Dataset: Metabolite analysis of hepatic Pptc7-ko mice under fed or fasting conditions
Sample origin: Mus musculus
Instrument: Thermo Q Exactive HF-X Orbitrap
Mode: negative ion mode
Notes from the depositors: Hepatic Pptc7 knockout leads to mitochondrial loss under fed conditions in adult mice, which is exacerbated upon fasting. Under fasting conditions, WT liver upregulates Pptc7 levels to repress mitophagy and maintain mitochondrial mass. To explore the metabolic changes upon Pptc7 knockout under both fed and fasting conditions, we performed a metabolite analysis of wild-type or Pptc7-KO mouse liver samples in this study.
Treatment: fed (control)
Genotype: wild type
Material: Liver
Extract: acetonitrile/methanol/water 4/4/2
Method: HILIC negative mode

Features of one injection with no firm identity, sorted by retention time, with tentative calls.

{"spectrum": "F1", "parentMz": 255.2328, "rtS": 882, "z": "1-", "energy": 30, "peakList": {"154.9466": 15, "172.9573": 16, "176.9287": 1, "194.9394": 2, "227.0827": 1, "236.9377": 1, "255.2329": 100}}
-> Tentative composition C16H31O2-.

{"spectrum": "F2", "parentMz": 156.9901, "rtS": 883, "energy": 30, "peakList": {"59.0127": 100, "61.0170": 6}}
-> Mass differences fit H3PO4 to 59.0127. No confident formula. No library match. The spectrum may be mixed.

{"spectrum": "F3", "parentMz": 155.0010, "rtS": 883, "z": "1-", "energy": 30, "peakList": {"59.0128": [100, "C2H3O2- loss of CH4O3S"], "136.9358": 3}}
-> Tentative composition C3H7O5S-. Another ion of the same compound would help confirm this.

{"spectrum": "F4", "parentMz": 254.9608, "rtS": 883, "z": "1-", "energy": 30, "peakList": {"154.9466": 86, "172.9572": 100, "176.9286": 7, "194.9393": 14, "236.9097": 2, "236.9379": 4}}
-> Reads as inorganic or metal-containing ion. The spectrum may be mixed.

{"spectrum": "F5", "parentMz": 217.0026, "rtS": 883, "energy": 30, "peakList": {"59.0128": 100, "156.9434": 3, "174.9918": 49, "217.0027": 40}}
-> Mass differences fit C2H2O to 174.9918. Formula candidates: C4H11O6P2-, score 0.20. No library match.

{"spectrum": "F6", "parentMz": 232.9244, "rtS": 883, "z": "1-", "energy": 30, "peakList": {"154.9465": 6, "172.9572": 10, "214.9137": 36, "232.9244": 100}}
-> Reads as inorganic or metal-containing ion.

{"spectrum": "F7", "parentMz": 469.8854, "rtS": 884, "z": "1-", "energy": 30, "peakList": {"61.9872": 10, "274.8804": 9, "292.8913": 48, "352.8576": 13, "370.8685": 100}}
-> Reads as inorganic or metal-containing ion.

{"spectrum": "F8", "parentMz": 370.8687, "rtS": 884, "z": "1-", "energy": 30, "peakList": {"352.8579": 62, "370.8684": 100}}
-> Reads as inorganic or metal-containing ion.

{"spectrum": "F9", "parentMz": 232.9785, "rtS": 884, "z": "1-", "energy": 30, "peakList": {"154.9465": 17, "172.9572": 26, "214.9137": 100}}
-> Reads as inorganic or metal-containing ion. The spectrum may be mixed.

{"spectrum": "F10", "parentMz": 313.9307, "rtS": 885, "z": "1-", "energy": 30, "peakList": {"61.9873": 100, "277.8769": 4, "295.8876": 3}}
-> Reads as inorganic or metal-containing ion.

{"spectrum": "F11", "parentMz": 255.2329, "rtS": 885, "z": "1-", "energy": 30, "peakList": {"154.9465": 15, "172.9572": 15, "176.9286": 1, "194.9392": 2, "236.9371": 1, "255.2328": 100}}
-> Tentative composition C16H31O2-.

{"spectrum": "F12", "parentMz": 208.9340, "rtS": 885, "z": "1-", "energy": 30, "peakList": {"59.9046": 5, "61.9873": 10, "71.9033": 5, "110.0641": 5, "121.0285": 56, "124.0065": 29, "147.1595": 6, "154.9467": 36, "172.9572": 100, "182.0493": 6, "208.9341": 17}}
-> Reads as metal adduct ion.

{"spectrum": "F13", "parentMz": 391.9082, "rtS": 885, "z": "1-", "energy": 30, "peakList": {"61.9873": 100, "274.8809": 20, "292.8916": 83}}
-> Reads as inorganic or metal-containing ion.

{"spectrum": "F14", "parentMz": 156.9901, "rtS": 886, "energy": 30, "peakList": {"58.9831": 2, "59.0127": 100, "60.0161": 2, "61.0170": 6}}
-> Mass differences fit H3PO4 to 59.0127. No confident formula. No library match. The spectrum may be mixed.

{"spectrum": "F15", "parentMz": 136.9903, "rtS": 887, "energy": 30, "peakList": {"74.0839": 4, "76.9690": [5, "CHO2S- loss of C2H4O2"], "80.0604": 4, "94.9796": [100, "CH3O3S- loss of C2H2O"]}}
-> Tentative composition C3H5O4S-.
